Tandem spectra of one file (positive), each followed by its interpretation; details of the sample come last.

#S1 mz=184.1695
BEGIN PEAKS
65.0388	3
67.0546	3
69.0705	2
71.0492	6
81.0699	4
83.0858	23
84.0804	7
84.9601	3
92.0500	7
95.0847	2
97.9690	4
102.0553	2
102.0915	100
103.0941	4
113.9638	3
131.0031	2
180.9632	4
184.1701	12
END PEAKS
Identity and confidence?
C11H22NO+; most likely C11H21NO as [M+H]+. No structure assigned. RT 17.6 min.
Assigned peaks: 184.1701: precursor; 102.0915: C5H12NO+; 84.0804: C5H10N+; 83.0858: C6H11+; 71.0492: C4H7O+

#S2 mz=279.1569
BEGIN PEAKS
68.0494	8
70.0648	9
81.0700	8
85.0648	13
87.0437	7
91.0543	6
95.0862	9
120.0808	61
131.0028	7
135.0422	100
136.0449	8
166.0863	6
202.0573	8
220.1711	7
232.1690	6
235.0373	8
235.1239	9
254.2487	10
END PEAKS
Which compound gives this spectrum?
Fragments with one fitting formula: 120.0808 C8H10N+, 95.0862 C7H11+, 87.0437 C4H7O2+, 81.0700 C6H9+, 70.0648 C4H8N+, 68.0494 C4H6N+. RT 17.8 min.

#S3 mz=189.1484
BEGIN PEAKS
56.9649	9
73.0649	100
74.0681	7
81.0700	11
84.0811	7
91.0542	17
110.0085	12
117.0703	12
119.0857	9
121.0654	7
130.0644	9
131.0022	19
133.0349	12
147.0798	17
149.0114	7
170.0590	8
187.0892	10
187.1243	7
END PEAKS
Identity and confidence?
C10H21O3+; most likely C10H20O3 as [M+H]+. No structure assigned. RT 15.5 min.
Assigned peaks: 119.0857: C9H11+; 91.0542: C7H7+; 81.0700: C6H9+; 73.0649: C4H9O+

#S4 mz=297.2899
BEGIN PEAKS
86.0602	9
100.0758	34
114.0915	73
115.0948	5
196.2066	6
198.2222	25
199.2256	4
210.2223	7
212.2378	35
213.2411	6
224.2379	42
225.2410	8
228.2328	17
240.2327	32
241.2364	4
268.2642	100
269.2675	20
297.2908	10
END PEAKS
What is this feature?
C18H37N2O+; most likely C18H36N2O as [M+H]+. No structure assigned. RT 16.5 min.
Assigned peaks: 297.2908: precursor; 268.2642: C17H34NO+; 240.2327: C15H30NO+; 228.2328: C14H30NO+; 224.2379: C15H30N+; 212.2378: C14H30N+; 210.2223: C14H28N+; 198.2222: C13H28N+; 196.2066: C13H26N+; 114.0915: C6H12NO+; 100.0758: C5H10NO+; 86.0602: C4H8NO+

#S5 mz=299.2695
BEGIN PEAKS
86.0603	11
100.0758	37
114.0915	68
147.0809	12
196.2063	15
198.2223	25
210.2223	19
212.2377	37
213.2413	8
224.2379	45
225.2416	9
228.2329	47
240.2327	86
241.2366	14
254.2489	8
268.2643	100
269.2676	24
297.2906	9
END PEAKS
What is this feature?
C17H35N2O2+; most likely C17H34N2O2 as [M+H]+. No structure assigned. RT 16.6 min.
Assigned peaks: 254.2489: C16H32NO+; 240.2327: C15H30NO+; 228.2329: C14H30NO+; 224.2379: C15H30N+; 212.2377: C14H30N+; 210.2223: C14H28N+; 198.2223: C13H28N+; 196.2063: C13H26N+; 147.0809: C10H11O+; 114.0915: C6H12NO+; 100.0758: C5H10NO+; 86.0603: C4H8NO+

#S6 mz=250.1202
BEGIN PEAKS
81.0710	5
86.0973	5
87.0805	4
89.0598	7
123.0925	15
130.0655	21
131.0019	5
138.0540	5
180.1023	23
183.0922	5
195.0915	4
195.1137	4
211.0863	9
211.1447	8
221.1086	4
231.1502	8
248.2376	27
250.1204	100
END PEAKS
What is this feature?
The ion is C15H17NNaO+. Another ion of the same compound would help confirm this. RT 17.3 min.

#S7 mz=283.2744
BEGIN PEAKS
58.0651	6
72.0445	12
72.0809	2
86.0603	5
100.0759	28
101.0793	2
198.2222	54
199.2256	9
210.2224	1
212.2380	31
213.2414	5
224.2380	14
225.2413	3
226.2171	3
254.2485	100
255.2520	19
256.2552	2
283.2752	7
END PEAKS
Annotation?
Best ion formula, uncertain: C17H35N2O+. RT 16.3 min.
Assigned peaks: 283.2752: precursor; 254.2485: C16H32NO+; 224.2380: C15H30N+; 212.2380: C14H30N+; 198.2222: C13H28N+; 100.0759: C5H10NO+; 86.0603: C4H8NO+; 72.0445: C3H6NO+; 58.0651: C3H8N+
Candidates for C17H34N2O [M+H]+, with the chance of each: 1-dodecyl-1,4-diazepan-2-one, CCCCCCCCCCCCN1CCCNCC1=O, p=17%; something else, p=83%

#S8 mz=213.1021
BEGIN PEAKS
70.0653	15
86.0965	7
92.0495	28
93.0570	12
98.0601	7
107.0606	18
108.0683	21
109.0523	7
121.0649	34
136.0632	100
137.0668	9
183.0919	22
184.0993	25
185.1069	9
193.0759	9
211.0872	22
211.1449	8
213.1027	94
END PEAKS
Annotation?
[M+H]+ of C13H12N2O; best candidate, uncertain: N-(4-anilinophenyl)formamide, O=CNc1ccc(Nc2ccccc2)cc1. RT 15.5 min.
Assigned peaks: 213.1027: precursor; 185.1069: C12H13N2+; 184.0993: C12H12N2+•; 183.0919: C12H11N2+; 136.0632: C7H8N2O+•; 121.0649: C8H9O+; 108.0683: C6H8N2+•; 107.0606: C6H7N2+; 98.0601: C5H8NO+; 93.0570: C6H7N+•; 92.0495: C6H6N+; 70.0653: C4H8N+
Candidates for C13H12N2O [M+H]+, with the chance of each: N-(4-anilinophenyl)formamide, O=CNc1ccc(Nc2ccccc2)cc1, p=59%; something else, p=41%

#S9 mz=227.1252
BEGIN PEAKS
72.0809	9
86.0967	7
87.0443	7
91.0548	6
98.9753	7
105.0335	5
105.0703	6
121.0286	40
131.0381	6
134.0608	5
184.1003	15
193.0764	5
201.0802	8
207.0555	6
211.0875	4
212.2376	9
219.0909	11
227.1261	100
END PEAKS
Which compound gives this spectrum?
Fragments with one fitting formula: 87.0443 C4H7O2+, 86.0967 C5H12N+, 72.0809 C4H10N+. RT 15.8 min.

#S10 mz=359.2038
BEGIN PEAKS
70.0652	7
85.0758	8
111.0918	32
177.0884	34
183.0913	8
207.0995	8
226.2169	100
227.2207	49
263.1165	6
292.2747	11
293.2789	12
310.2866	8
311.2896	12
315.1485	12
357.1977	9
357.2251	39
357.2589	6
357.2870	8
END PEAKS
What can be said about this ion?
Fragments with one fitting formula: 111.0918 C6H11N2+, 85.0758 C4H9N2+, 70.0652 C4H8N+. RT 15.2 min.

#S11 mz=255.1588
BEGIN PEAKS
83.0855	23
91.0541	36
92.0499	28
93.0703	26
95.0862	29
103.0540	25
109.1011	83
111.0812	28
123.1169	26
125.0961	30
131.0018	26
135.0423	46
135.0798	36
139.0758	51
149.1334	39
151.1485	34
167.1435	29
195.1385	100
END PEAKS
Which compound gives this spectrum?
Neutral losses: C2H4O2 to 195.1385, C5H8O4 to 123.1169, C6H10O4 to 109.1011. Fragments with one fitting formula: 151.1485 C11H19+, 149.1334 C11H17+, 123.1169 C9H15+, 111.0812 C7H11O+, 109.1011 C8H13+, 95.0862 C7H11+, 93.0703 C7H9+, 92.0499 C6H6N+, 91.0541 C7H7+, 83.0855 C6H11+. RT 17.7 min.

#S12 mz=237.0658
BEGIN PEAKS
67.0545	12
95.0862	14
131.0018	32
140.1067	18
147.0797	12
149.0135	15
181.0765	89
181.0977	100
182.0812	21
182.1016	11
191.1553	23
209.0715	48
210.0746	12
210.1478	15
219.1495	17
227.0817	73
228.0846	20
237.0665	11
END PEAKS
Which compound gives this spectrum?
The ion is C14H9N2O2+. Some main peaks are unassigned, so the spectrum may be mixed. RT 15.7 min.

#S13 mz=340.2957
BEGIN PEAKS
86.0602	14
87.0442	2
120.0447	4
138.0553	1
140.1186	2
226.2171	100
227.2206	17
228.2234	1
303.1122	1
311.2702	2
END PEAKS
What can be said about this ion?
Ranked ion formulas (unconfirmed): C19H38N3O2+ (77% of fragment height). Top candidate: [M+H]+ of C19H37N3O2. Assuming C19H38N3O2+: peaks explained: 226.2171 C14H28NO+, 86.0602 C4H8NO+. RT 15.9 min.

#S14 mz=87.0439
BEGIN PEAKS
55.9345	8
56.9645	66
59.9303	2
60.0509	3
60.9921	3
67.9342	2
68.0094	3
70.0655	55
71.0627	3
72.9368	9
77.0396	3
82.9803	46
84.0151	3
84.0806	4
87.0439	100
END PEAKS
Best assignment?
No annotation. RT 15.8 min.

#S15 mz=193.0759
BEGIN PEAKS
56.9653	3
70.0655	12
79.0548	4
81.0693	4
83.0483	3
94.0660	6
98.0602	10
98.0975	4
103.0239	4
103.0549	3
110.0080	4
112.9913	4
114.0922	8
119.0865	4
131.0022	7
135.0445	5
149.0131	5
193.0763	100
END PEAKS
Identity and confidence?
The ion is C13H9N2+. Another ion of the same compound would help confirm this. RT 17.3 min.

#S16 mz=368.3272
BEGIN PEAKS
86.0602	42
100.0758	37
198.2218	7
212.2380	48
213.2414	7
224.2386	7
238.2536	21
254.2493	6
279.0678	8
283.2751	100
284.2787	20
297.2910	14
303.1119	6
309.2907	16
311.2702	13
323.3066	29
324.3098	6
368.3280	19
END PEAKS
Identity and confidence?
Neutral losses: CH3NO to 323.3066. Ranked ion formulas (unconfirmed): C21H42N3O2+ (76% of fragment height). Top candidate: [M+H]+ of C21H41N3O2. Assuming C21H42N3O2+: fragment formulas: 323.3066 C20H39N2O+, 311.2702 C18H35N2O2+, 309.2907 C19H37N2O+, 297.2910 C18H37N2O+, 283.2751 C17H35N2O+, 254.2493 C16H32NO+, 238.2536 C16H32N+, 224.2386 C15H30N+, 212.2380 C14H30N+, 198.2218 C13H28N+, 100.0758 C5H10NO+, 86.0602 C4H8NO+. RT 16.0 min.

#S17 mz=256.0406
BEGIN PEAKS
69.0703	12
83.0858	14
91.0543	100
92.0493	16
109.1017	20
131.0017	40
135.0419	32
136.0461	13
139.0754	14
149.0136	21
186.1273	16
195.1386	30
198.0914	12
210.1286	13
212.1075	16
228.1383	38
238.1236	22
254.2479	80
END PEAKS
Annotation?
Fragments with one fitting formula: 92.0493 C6H6N+, 91.0543 C7H7+, 69.0703 C5H9+. RT 17.7 min.

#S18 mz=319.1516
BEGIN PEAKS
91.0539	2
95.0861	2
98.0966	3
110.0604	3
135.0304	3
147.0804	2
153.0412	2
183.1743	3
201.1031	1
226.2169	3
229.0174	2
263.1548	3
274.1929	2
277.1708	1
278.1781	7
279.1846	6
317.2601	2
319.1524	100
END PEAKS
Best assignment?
Fragments with one fitting formula: 98.0966 C6H12N+, 95.0861 C7H11+, 91.0539 C7H7+. RT 16.6 min.

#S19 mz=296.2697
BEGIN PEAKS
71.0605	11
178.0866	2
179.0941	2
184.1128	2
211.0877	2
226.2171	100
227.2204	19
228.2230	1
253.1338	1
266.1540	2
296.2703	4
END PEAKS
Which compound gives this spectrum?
Fragments with one fitting formula: 71.0605 C3H7N2+. Ranked ion formulas (unconfirmed): C17H34N3O+ (50% of fragment height). RT 15.3 min.

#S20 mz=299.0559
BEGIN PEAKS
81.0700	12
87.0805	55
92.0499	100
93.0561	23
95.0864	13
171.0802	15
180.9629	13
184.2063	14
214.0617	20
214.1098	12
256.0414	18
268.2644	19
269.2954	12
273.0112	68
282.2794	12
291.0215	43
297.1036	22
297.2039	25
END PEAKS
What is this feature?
Fragments with one fitting formula: 95.0864 C7H11+, 92.0499 C6H6N+, 81.0700 C6H9+. RT 17.7 min.

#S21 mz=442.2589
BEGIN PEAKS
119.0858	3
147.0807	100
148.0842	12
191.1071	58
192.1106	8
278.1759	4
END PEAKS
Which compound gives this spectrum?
Best ion formula, uncertain: C26H36NO5+. RT 17.1 min.
Assigned peaks: 191.1071: C12H15O2+; 147.0807: C10H11O+

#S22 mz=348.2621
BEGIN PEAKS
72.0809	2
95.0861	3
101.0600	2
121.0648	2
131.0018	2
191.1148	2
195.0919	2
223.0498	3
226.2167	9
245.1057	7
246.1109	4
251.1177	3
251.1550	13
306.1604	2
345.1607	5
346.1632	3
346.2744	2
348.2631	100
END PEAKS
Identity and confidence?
The ion is C18H35N3NaO2+. Another ion of the same compound would help confirm this. RT 15.1 min.

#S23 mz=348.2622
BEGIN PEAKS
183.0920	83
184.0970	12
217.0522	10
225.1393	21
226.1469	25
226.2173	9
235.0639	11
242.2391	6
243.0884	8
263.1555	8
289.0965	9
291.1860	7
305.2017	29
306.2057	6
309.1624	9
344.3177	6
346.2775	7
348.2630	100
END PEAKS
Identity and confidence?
The ion is C18H35N3NaO2+. Another ion of the same compound would help confirm this. RT 16.2 min.

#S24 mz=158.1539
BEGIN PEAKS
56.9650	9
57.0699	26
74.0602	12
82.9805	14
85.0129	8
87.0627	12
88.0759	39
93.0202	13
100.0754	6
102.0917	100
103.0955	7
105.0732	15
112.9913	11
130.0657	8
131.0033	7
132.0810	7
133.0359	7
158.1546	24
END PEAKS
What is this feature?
C9H20NO+; most likely C9H19NO as [M+H]+. No structure assigned. RT 16.7 min.
Assigned peaks: 158.1546: precursor; 102.0917: C5H12NO+; 100.0754: C5H10NO+; 88.0759: C4H10NO+; 74.0602: C3H8NO+; 57.0699: C4H9+

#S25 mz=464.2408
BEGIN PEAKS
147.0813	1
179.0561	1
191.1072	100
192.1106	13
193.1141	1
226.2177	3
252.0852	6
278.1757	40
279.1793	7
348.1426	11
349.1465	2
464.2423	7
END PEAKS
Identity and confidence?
C26H35NNaO5+; most likely C26H35NO5 as [M+Na]+. No structure assigned. Another ion of the same compound would help confirm this. RT 17.1 min.
Assigned peaks: 464.2423: precursor; 278.1757: C16H24NO3+; 252.0852: C10H15NNaO5+; 191.1072: C12H15O2+

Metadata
Mass spectrometer: maXis
Preparation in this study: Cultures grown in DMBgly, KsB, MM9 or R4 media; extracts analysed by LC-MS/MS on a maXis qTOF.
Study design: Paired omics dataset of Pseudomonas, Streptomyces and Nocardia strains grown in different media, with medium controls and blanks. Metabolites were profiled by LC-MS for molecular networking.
Sample: run type: medium control; medium: R4
Study: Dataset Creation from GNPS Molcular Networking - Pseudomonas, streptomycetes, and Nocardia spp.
Tags: paired omics, Pseudomonas, Nocardia, Streptomycetes
